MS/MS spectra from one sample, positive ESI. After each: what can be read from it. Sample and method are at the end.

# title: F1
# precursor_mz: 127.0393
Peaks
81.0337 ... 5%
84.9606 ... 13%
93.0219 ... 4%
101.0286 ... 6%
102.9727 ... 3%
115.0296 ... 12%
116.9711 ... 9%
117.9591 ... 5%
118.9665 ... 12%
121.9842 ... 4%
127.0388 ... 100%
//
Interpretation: Losses from the precursor: CH2O2 to 81.0337. Ion formula probably C6H7O3+. Eluted at 8.7 min.

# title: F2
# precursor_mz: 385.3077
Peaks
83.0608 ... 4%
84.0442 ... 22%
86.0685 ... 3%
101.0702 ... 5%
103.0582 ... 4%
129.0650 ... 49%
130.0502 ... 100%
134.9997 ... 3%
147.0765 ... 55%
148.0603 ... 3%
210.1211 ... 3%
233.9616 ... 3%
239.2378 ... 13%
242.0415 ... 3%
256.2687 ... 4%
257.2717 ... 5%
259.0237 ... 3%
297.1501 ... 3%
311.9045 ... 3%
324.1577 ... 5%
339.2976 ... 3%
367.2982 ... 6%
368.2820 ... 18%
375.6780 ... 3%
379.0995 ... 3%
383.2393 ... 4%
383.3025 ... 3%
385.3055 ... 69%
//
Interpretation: Losses from the precursor: NH3 to 368.2820. Assigned ions: 147.0765 C5H11N2O3+, 130.0502 C5H8NO3+, 84.0442 C4H6NO+. Likely Gln-C16:0, CCCCCCCCCCCCCCCC(=O)NC(CCC(N)=O)C(=O)O or a close isomer (C21H40N2O4, [M+H]+). Class: Carboxylic acids and derivatives. Eluted at 8.7 min.
Chance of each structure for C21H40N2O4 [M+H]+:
0.85 Gln-C16:0, CCCCCCCCCCCCCCCC(=O)NC(CCC(N)=O)C(=O)O
0.15 none of these

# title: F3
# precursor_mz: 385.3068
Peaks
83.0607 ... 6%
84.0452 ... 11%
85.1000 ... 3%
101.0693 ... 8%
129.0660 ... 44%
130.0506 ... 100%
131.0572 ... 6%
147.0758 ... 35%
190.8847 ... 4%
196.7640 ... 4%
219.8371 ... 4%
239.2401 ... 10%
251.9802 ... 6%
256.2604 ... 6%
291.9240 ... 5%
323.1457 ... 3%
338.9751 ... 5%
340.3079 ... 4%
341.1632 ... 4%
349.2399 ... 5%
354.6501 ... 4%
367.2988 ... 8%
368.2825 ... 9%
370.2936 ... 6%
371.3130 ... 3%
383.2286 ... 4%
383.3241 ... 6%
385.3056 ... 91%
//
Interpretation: Fragments: 368.2825 C21H38NO4+, 147.0758 C5H11N2O3+, 130.0506 C5H8NO3+, 129.0660 C5H9N2O2+, 84.0452 C4H6NO+, 83.0607 C4H7N2+. Likely Gln-C16:0, CCCCCCCCCCCCCCCC(=O)NC(CCC(N)=O)C(=O)O or a close isomer (C21H40N2O4, [M+H]+). Class: Carboxylic acids and derivatives. Eluted at 8.7 min.
Chance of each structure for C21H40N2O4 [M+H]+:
0.84 Gln-C16:0, CCCCCCCCCCCCCCCC(=O)NC(CCC(N)=O)C(=O)O
0.16 none of these

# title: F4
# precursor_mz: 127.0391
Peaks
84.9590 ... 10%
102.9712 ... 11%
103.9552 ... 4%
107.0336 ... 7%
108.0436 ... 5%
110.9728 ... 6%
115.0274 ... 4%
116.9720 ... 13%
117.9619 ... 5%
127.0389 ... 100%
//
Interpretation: Ion formula probably C6H7O3+. This scan alone may not settle the call. Eluted at 8.8 min.

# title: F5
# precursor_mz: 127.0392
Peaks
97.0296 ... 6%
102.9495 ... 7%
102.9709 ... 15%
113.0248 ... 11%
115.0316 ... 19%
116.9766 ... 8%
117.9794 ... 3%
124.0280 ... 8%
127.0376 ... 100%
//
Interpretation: Losses from the precursor: CH2O to 97.0296. By mass alone: 97.0296 C5H5O2+. Eluted at 8.8 min.

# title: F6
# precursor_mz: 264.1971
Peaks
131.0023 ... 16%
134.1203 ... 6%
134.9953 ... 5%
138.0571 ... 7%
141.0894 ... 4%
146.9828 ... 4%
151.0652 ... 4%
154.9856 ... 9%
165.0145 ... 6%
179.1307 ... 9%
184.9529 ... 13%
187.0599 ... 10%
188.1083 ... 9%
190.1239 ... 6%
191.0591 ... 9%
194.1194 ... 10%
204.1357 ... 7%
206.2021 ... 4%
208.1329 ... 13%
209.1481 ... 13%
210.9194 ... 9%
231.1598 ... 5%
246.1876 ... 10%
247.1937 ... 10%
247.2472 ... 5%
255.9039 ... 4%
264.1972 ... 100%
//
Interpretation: Losses from the precursor: H2O to 246.1876. Fragment formulas: 208.1329 C12H18NO2+, 190.1239 C12H16NO+. Ion formula probably C16H26NO2+. Eluted at 8.9 min.

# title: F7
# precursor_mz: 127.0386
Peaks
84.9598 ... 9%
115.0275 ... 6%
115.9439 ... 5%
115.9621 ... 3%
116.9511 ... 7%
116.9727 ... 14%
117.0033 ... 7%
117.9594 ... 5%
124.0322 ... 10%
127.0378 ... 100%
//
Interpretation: Ion formula probably C6H7O3+. This scan alone may not settle the call. Eluted at 8.9 min.

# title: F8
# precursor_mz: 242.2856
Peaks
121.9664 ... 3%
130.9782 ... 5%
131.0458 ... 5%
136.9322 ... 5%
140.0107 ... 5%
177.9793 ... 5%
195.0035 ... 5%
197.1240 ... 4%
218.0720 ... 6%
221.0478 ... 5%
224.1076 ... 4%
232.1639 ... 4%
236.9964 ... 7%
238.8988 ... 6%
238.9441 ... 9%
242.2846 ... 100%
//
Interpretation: Ion formula probably C16H36N+. This scan alone may not settle the call. Eluted at 8.9 min.

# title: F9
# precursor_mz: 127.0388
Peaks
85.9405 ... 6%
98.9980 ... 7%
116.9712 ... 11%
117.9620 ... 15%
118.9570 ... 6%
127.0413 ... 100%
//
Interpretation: Likely inorganic or metal-containing ion. This scan alone may not settle the call. Eluted at 9.0 min.

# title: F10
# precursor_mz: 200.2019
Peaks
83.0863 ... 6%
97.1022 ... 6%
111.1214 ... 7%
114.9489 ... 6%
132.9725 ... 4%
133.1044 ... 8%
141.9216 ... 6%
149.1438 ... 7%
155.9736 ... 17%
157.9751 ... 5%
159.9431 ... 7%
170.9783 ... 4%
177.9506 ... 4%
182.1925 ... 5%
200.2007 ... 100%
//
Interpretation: Fragment formulas: 97.1022 C7H13+, 83.0863 C6H11+. Ion formula probably C12H26NO+. Eluted at 9.1 min.

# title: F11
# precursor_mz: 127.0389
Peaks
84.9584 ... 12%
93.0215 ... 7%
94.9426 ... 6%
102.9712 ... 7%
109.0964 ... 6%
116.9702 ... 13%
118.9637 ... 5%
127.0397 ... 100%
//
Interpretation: Likely inorganic or metal-containing ion. This scan alone may not settle the call. Eluted at 9.3 min.

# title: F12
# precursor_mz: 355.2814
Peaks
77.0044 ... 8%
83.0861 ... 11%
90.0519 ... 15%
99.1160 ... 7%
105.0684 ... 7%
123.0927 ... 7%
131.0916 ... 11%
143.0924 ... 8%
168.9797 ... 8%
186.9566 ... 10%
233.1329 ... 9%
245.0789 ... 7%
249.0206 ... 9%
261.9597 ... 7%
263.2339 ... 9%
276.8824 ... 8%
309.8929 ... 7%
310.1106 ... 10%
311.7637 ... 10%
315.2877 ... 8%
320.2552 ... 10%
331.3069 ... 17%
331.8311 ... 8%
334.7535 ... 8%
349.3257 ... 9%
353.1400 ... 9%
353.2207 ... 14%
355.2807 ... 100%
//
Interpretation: By mass alone: 143.0924 C5H11N4O+, 123.0927 C7H11N2+, 83.0861 C6H11+. Eluted at 9.4 min.

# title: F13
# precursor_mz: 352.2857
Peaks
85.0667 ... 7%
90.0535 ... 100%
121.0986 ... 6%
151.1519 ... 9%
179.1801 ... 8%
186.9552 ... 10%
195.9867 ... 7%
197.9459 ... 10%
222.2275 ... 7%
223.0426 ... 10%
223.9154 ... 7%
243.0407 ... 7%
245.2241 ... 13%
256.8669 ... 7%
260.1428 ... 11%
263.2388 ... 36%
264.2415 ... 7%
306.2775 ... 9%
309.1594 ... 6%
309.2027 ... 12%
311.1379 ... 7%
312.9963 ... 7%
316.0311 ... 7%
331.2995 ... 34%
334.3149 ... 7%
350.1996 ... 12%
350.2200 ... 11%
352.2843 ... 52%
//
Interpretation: Fragments: 263.2388 C18H31O+, 179.1801 C13H23+. Composition C21H38NO3+; not identified further. Eluted at 9.4 min.

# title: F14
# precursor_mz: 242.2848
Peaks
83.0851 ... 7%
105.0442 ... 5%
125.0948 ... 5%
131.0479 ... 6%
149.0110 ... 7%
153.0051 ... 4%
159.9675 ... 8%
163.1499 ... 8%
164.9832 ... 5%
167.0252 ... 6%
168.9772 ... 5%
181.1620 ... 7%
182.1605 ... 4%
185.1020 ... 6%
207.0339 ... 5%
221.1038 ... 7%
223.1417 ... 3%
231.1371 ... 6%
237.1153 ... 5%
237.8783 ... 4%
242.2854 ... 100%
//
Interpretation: Ion formula probably C16H36N+. Eluted at 9.4 min.

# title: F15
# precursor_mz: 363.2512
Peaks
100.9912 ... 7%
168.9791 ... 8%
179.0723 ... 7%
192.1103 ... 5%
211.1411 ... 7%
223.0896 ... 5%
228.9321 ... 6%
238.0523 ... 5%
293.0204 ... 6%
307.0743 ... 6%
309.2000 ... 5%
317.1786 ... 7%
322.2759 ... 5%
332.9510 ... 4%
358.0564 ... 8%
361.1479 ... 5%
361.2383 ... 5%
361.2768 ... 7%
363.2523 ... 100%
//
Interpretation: Ion formula probably C20H36NaO4+. Another ion of the same compound would help confirm this. Eluted at 9.4 min.

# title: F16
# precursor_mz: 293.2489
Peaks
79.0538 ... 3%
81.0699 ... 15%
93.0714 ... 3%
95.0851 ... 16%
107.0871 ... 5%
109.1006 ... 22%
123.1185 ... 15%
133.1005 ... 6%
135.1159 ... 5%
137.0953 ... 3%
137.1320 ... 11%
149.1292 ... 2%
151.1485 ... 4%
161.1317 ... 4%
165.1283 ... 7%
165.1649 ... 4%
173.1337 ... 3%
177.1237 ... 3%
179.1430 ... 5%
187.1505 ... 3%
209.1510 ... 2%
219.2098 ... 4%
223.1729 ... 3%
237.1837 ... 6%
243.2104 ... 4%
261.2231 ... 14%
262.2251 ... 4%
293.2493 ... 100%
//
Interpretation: Losses from the precursor: CH4O to 261.2231. Main product ions: 109.1006 C8H13+, 95.0851 C7H11+. Tentatively the lipid FA 18:3 methyl ester (C19H32O2, [M+H]+). Eluted at 9.4 min.

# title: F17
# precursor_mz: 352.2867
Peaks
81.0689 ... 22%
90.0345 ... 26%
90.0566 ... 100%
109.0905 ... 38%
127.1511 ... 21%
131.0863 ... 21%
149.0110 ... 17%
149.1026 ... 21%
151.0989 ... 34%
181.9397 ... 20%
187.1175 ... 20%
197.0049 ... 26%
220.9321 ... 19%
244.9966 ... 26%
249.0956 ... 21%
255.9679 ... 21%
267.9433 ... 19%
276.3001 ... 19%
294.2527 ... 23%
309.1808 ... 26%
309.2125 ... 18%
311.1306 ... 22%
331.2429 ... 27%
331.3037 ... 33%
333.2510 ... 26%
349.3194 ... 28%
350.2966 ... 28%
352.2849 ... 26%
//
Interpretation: Composition C21H38NO3+; not identified further. This scan alone may not settle the call. Much of the strong signal is not assigned to this ion. Eluted at 9.4 min.

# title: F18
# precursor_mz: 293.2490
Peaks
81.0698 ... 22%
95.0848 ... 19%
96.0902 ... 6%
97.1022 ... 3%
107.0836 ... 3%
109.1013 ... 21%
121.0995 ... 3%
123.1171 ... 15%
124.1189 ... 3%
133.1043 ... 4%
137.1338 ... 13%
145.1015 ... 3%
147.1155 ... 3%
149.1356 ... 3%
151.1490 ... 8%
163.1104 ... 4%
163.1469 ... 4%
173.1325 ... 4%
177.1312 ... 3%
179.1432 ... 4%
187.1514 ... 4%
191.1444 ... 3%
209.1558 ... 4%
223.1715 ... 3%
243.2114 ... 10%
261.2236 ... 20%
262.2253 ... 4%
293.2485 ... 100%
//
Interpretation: Losses from the precursor: CH4O to 261.2236. Peaks explained: 109.1013 C8H13+, 95.0848 C7H11+, 81.0698 C6H9+. Tentatively the lipid FA 18:3 methyl ester (C19H32O2, [M+H]+). Eluted at 9.4 min.

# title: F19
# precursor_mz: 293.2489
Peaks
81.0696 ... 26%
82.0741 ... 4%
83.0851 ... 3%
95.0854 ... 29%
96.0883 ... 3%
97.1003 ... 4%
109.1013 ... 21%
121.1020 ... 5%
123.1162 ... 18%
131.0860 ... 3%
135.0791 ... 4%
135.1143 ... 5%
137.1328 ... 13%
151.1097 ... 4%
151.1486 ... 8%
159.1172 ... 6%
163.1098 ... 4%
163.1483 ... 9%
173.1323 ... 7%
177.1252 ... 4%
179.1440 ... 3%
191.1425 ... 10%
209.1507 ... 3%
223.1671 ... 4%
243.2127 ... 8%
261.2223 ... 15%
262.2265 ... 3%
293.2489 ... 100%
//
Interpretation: Losses from the precursor: CH4O to 261.2223. Main product ions: 261.2223 C18H29O+, 137.1328 C10H17+, 123.1162 C9H15+, 109.1013 C8H13+, 95.0854 C7H11+, 81.0696 C6H9+. Tentatively the lipid FA 18:3 methyl ester (C19H32O2, [M+H]+). Eluted at 9.5 min.

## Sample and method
Species: Mus musculus
Instrument: maXis
Treatment: poly I:C, no Streptococcus
Material: liver
Dataset: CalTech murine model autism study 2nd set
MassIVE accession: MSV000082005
